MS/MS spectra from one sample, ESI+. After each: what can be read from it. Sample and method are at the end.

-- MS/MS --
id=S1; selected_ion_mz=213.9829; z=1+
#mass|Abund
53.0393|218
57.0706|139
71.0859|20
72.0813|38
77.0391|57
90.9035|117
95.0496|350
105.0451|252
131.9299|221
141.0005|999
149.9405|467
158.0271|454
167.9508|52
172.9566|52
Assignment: Likely inorganic or metal-containing ion. This scan alone may not settle the call. It comes off at 8.6 min.

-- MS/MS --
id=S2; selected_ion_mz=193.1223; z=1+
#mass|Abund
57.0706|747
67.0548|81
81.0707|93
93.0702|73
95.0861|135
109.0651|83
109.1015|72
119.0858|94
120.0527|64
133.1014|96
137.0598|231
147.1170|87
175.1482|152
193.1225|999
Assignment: C12H17O2+; most likely C12H16O2 as [M+H]+. No structure assigned. It comes off at 8.7 min.
Fragment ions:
193.1225: precursor
147.1170: C11H15+
137.0598: C8H9O2+
133.1014: C10H13+
119.0858: C9H11+
109.1015: C8H13+
109.0651: C7H9O+
95.0861: C7H11+
93.0702: C7H9+
81.0707: C6H9+
67.0548: C5H7+
57.0706: C4H9+

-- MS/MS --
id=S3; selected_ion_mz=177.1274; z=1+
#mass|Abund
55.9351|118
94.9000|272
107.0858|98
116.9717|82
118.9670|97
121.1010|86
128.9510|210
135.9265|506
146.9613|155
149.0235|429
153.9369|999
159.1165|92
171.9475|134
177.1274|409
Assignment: C12H17O+; most likely C12H16O as [M+H]+. No structure assigned. Some main peaks are unassigned, so the spectrum may be mixed. It comes off at 8.6 min.

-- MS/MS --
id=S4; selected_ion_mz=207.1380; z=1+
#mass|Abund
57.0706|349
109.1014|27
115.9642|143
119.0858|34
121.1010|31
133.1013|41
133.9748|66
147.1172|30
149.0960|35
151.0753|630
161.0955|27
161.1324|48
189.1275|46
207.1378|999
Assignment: C13H19O2+; most likely C13H18O2 as [M+H]+. No structure assigned. It comes off at 8.6 min.
Fragment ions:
207.1378: precursor
189.1275: C13H17O+
161.1324: C12H17+
151.0753: C9H11O2+
149.0960: C10H13O+
147.1172: C11H15+
133.1013: C10H13+
121.1010: C9H13+
119.0858: C9H11+
109.1014: C8H13+
57.0706: C4H9+

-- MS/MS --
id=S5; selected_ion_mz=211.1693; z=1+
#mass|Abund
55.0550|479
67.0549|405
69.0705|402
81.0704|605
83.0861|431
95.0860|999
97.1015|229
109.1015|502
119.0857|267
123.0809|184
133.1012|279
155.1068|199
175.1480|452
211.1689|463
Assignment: Likely the lipid FA 13:1;O (C13H24O3, [M+H-H2O]+). It comes off at 8.7 min.
Fragment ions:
211.1689: precursor
175.1480: C13H19+
155.1068: C9H15O2+
133.1012: C10H13+
123.0809: C8H11O+
109.1015: C8H13+
97.1015: C7H13+
95.0860: C7H11+
83.0861: C6H11+
81.0704: C6H9+
69.0705: C5H9+
67.0549: C5H7+
55.0550: C4H7+

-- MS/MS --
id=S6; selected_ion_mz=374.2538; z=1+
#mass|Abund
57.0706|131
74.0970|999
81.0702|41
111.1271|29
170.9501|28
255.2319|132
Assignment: Best ion formula, uncertain: C19H36NO6+. It comes off at 8.7 min.
Fragment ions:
255.2319: C16H31O2+
81.0702: C6H9+
74.0970: C4H12N+
57.0706: C4H9+

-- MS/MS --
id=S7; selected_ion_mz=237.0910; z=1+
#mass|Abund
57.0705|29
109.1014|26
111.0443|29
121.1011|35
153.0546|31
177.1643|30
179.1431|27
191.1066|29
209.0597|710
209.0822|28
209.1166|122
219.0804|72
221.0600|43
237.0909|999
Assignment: C16H13O2+; most likely C16H12O2 as [M+H]+. No structure assigned. It comes off at 8.6 min.
Fragment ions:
237.0909: precursor
221.0600: C15H9O2+
219.0804: C16H11O+
209.0597: C14H9O2+
111.0443: C6H7O2+
Ranked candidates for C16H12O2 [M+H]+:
2-Ethylanthraquinone, CCc1ccc2c(c1)C(=O)c1ccccc1C2=O (0.09)
1-prop-2-enylxanthen-9-one, C=CCc1cccc2oc3ccccc3c(=O)c12 (0.05)
something else (0.86)

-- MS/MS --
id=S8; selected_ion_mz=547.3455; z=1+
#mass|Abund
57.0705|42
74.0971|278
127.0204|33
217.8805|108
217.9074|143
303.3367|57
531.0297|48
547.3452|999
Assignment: Low-mass fragments fit 74.0971 C4H12N+, 57.0705 C4H9+. No confident formula. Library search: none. It comes off at 8.7 min.

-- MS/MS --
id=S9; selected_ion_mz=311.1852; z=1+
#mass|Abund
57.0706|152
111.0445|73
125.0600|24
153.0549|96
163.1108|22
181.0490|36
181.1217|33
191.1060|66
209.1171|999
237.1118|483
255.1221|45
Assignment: C17H27O5+; most likely C17H26O5 as [M+H]+. No structure assigned. It comes off at 8.6 min.
Fragment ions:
237.1118: C13H17O4+
209.1171: C12H17O3+
153.0549: C8H9O3+
111.0445: C6H7O2+
57.0706: C4H9+

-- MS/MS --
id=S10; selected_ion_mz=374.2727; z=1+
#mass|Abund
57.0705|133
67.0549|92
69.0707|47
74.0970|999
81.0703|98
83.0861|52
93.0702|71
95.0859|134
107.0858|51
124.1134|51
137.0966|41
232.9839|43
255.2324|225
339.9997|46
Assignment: Tentative formulas, best first: C20H40NO3S+ 0.82. Top candidate: [M+H]+ of C20H39NO3S. If C20H40NO3S+: fragments: 255.2324 C16H31O2+, 137.0966 C9H13O+, 124.1134 C8H14N+, 107.0858 C8H11+, 95.0859 C7H11+, 93.0702 C7H9+, 83.0861 C6H11+, 81.0703 C6H9+, 74.0970 C4H12N+, 69.0707 C5H9+, 67.0549 C5H7+, 57.0705 C4H9+. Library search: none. It comes off at 8.7 min.

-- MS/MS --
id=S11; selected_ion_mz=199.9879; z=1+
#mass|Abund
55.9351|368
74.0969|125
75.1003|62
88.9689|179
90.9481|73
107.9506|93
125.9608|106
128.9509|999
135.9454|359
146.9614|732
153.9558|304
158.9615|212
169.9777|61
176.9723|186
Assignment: Likely inorganic or metal-containing ion. It comes off at 8.7 min.

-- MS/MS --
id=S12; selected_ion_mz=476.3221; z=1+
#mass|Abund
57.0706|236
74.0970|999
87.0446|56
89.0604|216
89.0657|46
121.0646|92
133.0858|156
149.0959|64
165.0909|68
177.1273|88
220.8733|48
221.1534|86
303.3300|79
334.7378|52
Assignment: Best ion formula, uncertain: C24H46NO8+. This spectrum alone may not be enough to confirm it. It comes off at 8.7 min.
Fragment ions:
221.1534: C14H21O2+
177.1273: C12H17O+
165.0909: C10H13O2+
149.0959: C10H13O+
133.0858: C6H13O3+
121.0646: C8H9O+
89.0604: C4H9O2+
87.0446: C4H7O2+
57.0706: C4H9+

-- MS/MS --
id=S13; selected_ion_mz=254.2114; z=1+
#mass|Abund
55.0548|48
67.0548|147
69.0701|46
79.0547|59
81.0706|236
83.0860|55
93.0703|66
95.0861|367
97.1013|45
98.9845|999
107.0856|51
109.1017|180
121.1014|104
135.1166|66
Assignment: The ion is C15H28NO2+. It comes off at 8.7 min.
Fragment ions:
135.1166: C10H15+
121.1014: C9H13+
109.1017: C8H13+
107.0856: C8H11+
97.1013: C7H13+
95.0861: C7H11+
93.0703: C7H9+
83.0860: C6H11+
81.0706: C6H9+
79.0547: C6H7+
69.0701: C5H9+
67.0548: C5H7+
55.0548: C4H7+

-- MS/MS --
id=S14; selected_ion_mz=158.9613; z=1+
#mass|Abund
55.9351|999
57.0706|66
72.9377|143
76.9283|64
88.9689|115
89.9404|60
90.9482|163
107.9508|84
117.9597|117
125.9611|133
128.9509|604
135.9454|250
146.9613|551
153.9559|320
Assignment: Likely inorganic or metal-containing ion. It comes off at 8.7 min.

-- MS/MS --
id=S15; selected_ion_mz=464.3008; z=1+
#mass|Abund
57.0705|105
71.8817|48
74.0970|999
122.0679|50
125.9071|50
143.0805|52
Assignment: The ion is C26H42NO6+. This scan alone may not settle the call. It comes off at 8.7 min.
Fragment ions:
57.0705: C4H9+

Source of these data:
Source given for the study: environmental samples
Acquired on: Q Exactive
Preparation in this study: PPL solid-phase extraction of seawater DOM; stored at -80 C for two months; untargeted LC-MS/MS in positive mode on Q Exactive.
Setting: shipboard incubation experiment
Method: LC-MS/MS positive mode, Q Exactive
Material: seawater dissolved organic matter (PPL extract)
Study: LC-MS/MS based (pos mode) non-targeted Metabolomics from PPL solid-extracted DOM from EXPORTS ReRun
